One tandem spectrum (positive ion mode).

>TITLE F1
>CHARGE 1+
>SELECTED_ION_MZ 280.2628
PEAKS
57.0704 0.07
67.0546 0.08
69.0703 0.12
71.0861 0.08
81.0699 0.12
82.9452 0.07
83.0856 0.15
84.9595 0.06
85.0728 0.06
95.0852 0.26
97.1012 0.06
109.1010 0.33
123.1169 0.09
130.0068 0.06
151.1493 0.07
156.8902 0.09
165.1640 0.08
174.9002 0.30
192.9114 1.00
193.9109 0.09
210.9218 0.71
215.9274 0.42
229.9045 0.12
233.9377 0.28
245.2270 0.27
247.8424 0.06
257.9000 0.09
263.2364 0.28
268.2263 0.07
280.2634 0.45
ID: The ion is C18H34NO+. A better scan would help confirm this. Much of the strong signal is not assigned to this ion. Retention time: 8.1 min.

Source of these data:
Source given for the study: food fermentation metagenome
Instrument: Q Exactive
Preparation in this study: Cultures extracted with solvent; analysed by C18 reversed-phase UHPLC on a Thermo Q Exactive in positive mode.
Method: C18 RP-UHPLC positive, Q Exactive
Study: cheese cultures - Jan 2018
Keywords: cheese, bacteria, fungi, untargeted
